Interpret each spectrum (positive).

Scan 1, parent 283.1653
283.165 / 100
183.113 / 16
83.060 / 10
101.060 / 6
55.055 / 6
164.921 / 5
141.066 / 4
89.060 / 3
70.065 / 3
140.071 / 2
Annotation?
Peaks explained: 183.113 C9H15N2O2+, 101.060 C5H9O2+, 83.060 C4H7N2+. Tentative composition C14H23N2O4+. (p = 0.64). RT = 70 s

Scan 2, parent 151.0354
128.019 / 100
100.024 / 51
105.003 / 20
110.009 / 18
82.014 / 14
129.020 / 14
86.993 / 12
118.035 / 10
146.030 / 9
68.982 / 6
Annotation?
Probably not a sample metabolite as such: magnesium adduct ion, MgC5H7N2O2+. (p = 0.79). RT = 70 s

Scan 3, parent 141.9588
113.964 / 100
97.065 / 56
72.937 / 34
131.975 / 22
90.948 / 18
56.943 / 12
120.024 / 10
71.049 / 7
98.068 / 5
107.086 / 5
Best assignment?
Probably not a sample metabolite as such: iron adduct ion, FeC3H4NO2+. (p = 0.97). RT = 74 s

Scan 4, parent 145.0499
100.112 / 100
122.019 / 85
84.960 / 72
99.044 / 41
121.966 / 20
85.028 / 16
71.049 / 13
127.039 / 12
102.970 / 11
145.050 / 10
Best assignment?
Main product ions: 99.044 C5H7O2+, 85.028 C4H5O2+, 71.049 C4H7O+. Composition C6H9O4+; not identified further. Much of the strong signal is not assigned to this ion. RT = 76 s

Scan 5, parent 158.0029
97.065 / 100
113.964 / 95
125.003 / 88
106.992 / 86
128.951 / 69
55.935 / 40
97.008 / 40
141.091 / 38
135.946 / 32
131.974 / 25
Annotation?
Probably not a sample metabolite as such: iron adduct ion, FeC5H10O2+. (p = 0.97). RT = 76 s

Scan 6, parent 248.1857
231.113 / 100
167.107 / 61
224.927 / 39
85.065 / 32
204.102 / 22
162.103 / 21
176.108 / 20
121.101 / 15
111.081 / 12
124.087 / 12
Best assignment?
Composition C12H26NO4+; not identified further. A better scan would help confirm this. RT = 76 s

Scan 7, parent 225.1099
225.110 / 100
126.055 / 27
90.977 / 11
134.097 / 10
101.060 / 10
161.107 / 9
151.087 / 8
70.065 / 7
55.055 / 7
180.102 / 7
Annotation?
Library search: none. No formula scored well. By mass alone: 161.107 C10H13N2+, 134.097 C9H12N+, 101.060 C5H9O2+. RT = 78 s

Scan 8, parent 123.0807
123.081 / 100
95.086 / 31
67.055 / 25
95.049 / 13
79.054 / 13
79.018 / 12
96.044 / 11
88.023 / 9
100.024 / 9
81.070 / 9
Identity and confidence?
Main product ions: 95.086 C7H11+, 95.049 C6H7O+, 81.070 C6H9+, 79.054 C6H7+, 79.018 C5H3O+, 67.055 C5H7+. Ion C8H11O+, likely [M+H]+ of C8H10O; structure open. (p = 0.84). RT = 79 s

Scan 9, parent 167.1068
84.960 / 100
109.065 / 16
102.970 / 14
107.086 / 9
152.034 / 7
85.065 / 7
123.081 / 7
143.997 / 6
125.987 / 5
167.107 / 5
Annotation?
Peaks explained: 109.065 C7H9O+, 107.086 C8H11+, 85.065 C5H9O+. Ion C10H15O2+, likely [M+H]+ of C10H14O2; structure open. Much of the strong signal is not assigned to this ion. RT = 79 s

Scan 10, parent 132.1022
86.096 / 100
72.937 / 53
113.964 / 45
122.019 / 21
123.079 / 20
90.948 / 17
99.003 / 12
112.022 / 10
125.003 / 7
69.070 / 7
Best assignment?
Peaks explained: 86.096 C5H12N+, 69.070 C5H9+. Ion C6H14NO2+, likely [M+H]+ of C6H13NO2; structure open. Much of the strong signal is not assigned to this ion. RT = 80 s

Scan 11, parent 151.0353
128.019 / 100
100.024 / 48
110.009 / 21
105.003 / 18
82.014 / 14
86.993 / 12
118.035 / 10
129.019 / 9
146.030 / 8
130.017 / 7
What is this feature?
Probably not a sample metabolite as such: magnesium adduct ion, MgC5H7N2O2+. (p = 0.79). RT = 81 s

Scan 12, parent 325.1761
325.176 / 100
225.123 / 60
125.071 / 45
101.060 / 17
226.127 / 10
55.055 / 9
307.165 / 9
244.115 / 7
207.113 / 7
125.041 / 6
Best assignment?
Ion C16H25N2O5+, likely [M+H]+ of C16H24N2O5; structure open. A better scan would help confirm this. (p = 0.76). RT = 85 s

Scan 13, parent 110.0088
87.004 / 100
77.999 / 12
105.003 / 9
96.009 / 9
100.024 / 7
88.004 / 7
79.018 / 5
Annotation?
Probably not a sample metabolite as such: magnesium adduct ion, MgC3H4NO2+. (p = 0.94). RT = 85 s

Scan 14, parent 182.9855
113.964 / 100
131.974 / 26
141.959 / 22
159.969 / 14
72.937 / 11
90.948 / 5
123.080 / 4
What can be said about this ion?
Likely inorganic or metal-containing ion. (p = 0.80). RT = 86 s

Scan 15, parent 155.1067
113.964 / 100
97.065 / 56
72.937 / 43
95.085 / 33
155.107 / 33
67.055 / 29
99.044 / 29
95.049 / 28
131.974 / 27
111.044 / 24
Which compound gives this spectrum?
Peaks explained: 97.065 C6H9O+, 95.085 C7H11+. Ion C9H15O2+, likely [M+H]+ of C9H14O2; structure open. (p = 0.97). RT = 89 s

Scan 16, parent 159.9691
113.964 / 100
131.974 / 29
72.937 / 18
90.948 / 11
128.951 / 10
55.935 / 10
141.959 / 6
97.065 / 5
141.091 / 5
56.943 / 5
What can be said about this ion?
Likely inorganic or metal-containing ion. (p = 0.80). RT = 89 s

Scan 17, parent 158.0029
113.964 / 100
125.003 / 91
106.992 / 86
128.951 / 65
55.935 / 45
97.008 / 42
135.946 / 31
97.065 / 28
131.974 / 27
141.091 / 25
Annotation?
Probably not a sample metabolite as such: iron adduct ion, FeC5H10O2+. (p = 0.97). RT = 90 s

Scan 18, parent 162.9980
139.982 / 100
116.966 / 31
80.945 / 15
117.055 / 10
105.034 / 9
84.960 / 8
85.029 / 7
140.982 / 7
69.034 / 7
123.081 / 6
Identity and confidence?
Likely inorganic or metal-containing ion. (p = 0.80). RT = 91 s

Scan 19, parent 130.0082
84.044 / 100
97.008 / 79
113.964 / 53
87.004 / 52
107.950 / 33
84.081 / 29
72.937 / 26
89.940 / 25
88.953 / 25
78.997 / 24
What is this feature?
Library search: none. No formula scored well. RT = 91 s

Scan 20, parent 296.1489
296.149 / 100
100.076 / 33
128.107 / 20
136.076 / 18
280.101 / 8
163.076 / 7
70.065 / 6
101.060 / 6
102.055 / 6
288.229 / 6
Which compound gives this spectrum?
Fragments: 128.107 C7H14NO+, 100.076 C5H10NO+. Tentative composition C15H22NO5+. (p = 0.66). RT = 93 s.
Possible structures for C15H21NO5 [M+H]+ (probability): methyl 4-hydroxy-3-(3-morpholin-4-ylpropoxy)benzoate, COC(=O)c1ccc(O)c(OCCCN2CCOCC2)c1 (0.13); 3-methoxy-4-(3-morpholin-4-ylpropoxy)benzoic acid, COc1cc(C(=O)O)ccc1OCCCN1CCOCC1 (0.08); 4-methoxy-3-(3-morpholin-4-ylpropoxy)benzoic acid, COc1ccc(C(=O)O)cc1OCCCN1CCOCC1 (0.03); other (0.76)

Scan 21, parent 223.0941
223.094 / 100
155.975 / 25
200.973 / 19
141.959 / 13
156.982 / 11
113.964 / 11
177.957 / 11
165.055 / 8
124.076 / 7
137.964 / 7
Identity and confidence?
Composition C10H16NaO4+; not identified further. Another ion of the same compound would help confirm this. RT = 94 s

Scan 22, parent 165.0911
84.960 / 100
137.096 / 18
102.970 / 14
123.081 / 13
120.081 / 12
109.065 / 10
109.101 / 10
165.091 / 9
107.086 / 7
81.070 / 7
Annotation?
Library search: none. No formula scored well. Precursor loses CO to 137.096, C2H2O to 123.081. By mass alone: 137.096 C9H13O+, 123.081 C8H11O+, 120.081 C8H10N+. RT = 95 s

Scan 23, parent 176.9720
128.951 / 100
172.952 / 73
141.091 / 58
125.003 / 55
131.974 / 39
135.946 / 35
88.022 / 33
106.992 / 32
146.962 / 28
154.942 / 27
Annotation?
Likely inorganic or metal-containing ion. (p = 0.80). RT = 95 s

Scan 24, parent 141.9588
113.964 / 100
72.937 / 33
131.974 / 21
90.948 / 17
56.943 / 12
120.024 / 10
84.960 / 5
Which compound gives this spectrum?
Likely inorganic or metal-containing ion. (p = 0.80). RT = 96 s

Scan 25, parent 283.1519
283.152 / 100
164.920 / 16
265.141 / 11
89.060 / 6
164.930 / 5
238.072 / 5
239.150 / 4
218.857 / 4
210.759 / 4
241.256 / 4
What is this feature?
Tentative composition C13H24NaO5+. Another ion of the same compound would help confirm this. RT = 96 s

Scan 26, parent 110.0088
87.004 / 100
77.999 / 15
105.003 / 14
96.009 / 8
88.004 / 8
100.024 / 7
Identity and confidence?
Probably not a sample metabolite as such: magnesium adduct ion, MgC3H4NO2+. (p = 0.94). RT = 96 s

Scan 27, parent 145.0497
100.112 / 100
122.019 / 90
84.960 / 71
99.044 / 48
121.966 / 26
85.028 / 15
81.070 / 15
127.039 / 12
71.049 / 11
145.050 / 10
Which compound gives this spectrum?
Fragments: 127.039 C6H7O3+, 99.044 C5H7O2+, 85.028 C4H5O2+. Composition C6H9O4+; not identified further. Much of the strong signal is not assigned to this ion. RT = 97 s

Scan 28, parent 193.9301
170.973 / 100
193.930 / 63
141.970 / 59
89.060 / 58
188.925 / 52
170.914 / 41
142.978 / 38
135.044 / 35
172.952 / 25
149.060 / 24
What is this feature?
Likely inorganic or metal-containing ion. (p = 0.80). RT = 98 s

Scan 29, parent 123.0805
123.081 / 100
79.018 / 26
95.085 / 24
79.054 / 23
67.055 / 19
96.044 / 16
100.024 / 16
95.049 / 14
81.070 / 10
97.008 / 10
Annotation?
Fragments: 95.085 C7H11+, 79.054 C6H7+, 79.018 C5H3O+. Ion C8H11O+, likely [M+H]+ of C8H10O; structure open. (p = 0.83). RT = 101 s.
Possible structures for C8H10O [M+H]+ (probability): 1-Phenylethanol, CC(O)c1ccccc1 (0.12); 2-Phenylethanol, OCCc1ccccc1 (0.05); 2-Methylbenzyl alcohol, Cc1ccccc1CO (0.05); other (0.78)

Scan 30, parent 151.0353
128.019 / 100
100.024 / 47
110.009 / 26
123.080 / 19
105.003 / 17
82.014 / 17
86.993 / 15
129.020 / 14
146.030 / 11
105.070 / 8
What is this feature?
Probably not a sample metabolite as such: magnesium adduct ion, MgC5H7N2O2+. (p = 0.79). RT = 102 s

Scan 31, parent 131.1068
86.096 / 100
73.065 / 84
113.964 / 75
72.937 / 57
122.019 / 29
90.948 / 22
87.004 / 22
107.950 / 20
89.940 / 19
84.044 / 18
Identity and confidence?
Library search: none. No formula scored well. By mass alone: 86.096 C5H12N+, 73.065 C4H9O+. Possible markers: 86.096 (leucine or isoleucine immonium). RT = 104 s

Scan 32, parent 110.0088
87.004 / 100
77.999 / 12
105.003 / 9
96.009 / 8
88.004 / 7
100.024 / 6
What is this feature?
Probably not a sample metabolite as such: magnesium adduct ion, MgC3H4NO2+. (p = 0.94). RT = 107 s

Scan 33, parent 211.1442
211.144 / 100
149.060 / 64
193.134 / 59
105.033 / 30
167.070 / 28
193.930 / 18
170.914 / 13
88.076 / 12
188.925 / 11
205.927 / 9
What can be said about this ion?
Composition C11H19N2O2+; not identified further. RT = 107 s

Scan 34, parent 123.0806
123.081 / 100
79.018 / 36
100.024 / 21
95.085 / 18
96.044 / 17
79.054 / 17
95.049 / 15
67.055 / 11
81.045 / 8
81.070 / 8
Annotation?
Fragment formulas: 95.085 C7H11+, 79.018 C5H3O+. Ion C8H11O+, likely [M+H]+ of C8H10O; structure open. (p = 0.83). RT = 112 s.
Possible structures for C8H10O [M+H]+ (probability): 1-Phenylethanol, CC(O)c1ccccc1 (0.12); 2-Phenylethanol, OCCc1ccccc1 (0.05); 2-Methylbenzyl alcohol, Cc1ccccc1CO (0.05); other (0.78)
